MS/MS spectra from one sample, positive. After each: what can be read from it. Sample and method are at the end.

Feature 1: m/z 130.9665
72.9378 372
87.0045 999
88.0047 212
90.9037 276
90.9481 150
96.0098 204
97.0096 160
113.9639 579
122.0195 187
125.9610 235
Probably not a sample metabolite as such: iron adduct ion, FeC2H5NO2+. Estimated probability 0.97. RT 5.0 min.

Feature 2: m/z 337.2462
94.0112 66
126.0527 452 [C4H9NNaO2+]
212.2009 319 [C13H26NO+ (*CCCNC(=O)CCCCCCCCC)]
234.1828 405 [C13H25NNaO+]
279.2401 489 [C15H32N2NaO+ (*[N+](C)(C)CCCNC(=O)CCCCCCCCC)]
337.2459 999 [C17H34N2NaO3+ (precursor)]
[M+Na]+ of C17H34N2O3, probably 2-[3-(decanoylamino)propyl-dimethylazaniumyl]acetate, CCCCCCCCCC(=O)NCCC[N+](C)(C)CC(=O)[O-]. Estimated probability 0.72. RT 4.2 min.
Candidates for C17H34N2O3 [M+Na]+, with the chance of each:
  2-[3-(decanoylamino)propyl-dimethylazaniumyl]acetate, CCCCCCCCCC(=O)NCCC[N+](C)(C)CC(=O)[O-]: 72%
  none of these: 28%

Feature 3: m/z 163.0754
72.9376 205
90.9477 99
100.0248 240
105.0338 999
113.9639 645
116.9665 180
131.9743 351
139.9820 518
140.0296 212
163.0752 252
The ion is C10H11O2+. Some main peaks are unassigned, so the spectrum may be mixed. RT 4.3 min.

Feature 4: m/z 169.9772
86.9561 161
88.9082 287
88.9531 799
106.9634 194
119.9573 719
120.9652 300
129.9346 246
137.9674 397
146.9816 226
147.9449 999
Likely inorganic or metal-containing ion. Estimated probability 0.80. RT 12.0 min.

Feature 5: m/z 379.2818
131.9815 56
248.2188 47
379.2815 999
The ion is C21H40NaO4+. Another ion of the same compound would help confirm this. RT 7.9 min.

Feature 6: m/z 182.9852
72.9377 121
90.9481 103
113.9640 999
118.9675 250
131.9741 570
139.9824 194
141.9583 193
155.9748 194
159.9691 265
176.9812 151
Likely inorganic or metal-containing ion. Estimated probability 0.80. RT 3.1 min.

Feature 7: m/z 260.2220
53.9329 44
88.0761 740 [C4H10NO+]
106.0865 999 [C4H12NO2+ (*N(CCO)CCO)]
182.9207 64
199.1693 344 [C12H23O2+ (C2H7NO lost)]
217.7644 60
218.8287 61
240.8825 71
260.2217 203 [C14H30NO3+ (precursor)]
[M+H]+ of C14H29NO3, probably N,N-bis(2-hydroxyethyl)decanamide, CCCCCCCCCC(=O)N(CCO)CCO. Likely class: Fatty Acyls. Estimated probability 0.76. RT 4.8 min.
Candidates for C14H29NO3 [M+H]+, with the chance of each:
  N,N-bis(2-hydroxyethyl)decanamide, CCCCCCCCCC(=O)N(CCO)CCO: 76%
  none of these: 24%

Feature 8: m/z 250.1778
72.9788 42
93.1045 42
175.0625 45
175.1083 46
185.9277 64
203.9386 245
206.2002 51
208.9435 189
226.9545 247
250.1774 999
Likely inorganic or metal-containing ion. Estimated probability 0.80. RT 4.4 min.

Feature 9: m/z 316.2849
84.0719 60
88.0760 520 [C4H10NO+]
106.0865 999 [C4H12NO2+]
107.0900 60
255.2321 161 [C16H31O2+ (C2H7NO lost)]
316.2837 124 [C18H38NO3+ (precursor)]
[M+H]+ of C18H37NO3; a weak lead is N,N-bis(2-hydroxyethyl)tetradecanamide, CCCCCCCCCCCCCC(=O)N(CCO)CCO or something close to it. Estimated probability 0.63. RT 6.3 min.
Candidates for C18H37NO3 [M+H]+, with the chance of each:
  N,N-bis(2-hydroxyethyl)tetradecanamide, CCCCCCCCCCCCCC(=O)N(CCO)CCO: 63%
  none of these: 37%

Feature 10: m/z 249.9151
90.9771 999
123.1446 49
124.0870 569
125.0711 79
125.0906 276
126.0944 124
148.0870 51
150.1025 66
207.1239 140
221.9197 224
Likely inorganic or metal-containing ion. This scan alone may not settle the call. Estimated probability 0.78. RT 11.8 min.

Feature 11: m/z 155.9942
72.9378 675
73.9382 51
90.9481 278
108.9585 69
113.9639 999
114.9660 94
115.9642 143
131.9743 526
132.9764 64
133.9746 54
Likely inorganic or metal-containing ion. Estimated probability 0.80. RT 12.0 min.

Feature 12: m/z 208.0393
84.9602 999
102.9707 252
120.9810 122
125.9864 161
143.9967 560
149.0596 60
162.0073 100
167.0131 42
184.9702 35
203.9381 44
Probably not a sample metabolite as such: calcium adduct ion, CaC7H10N3O2+. Estimated probability 0.80. RT 5.3 min.

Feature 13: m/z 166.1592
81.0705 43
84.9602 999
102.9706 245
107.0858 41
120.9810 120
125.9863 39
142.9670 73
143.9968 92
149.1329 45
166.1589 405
The ion is C11H20N+. May be an in-source fragment. Some main peaks are unassigned, so the spectrum may be mixed. RT 4.0 min.

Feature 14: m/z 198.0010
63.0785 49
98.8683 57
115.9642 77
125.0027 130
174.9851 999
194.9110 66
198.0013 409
Likely inorganic or metal-containing ion. Estimated probability 0.80. RT 2.3 min.

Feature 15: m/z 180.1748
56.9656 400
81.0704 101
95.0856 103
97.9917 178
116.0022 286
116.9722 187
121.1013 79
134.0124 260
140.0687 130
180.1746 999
The ion is C12H22N+. This scan alone may not settle the call. Some main peaks are unassigned, so the spectrum may be mixed. RT 4.3 min.

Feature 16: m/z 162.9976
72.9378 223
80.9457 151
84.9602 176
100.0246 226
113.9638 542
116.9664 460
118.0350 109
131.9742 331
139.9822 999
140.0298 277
Likely inorganic or metal-containing ion. Estimated probability 0.80. RT 3.9 min.

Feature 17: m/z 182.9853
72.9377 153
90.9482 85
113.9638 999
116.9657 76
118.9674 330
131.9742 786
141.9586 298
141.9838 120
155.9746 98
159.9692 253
Likely inorganic or metal-containing ion. Estimated probability 0.80. RT 4.1 min.

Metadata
Mass spectrometer: Q Exactive
This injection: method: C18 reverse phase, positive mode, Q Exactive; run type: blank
Title: ONR Primary - Stool and Plasma
MassIVE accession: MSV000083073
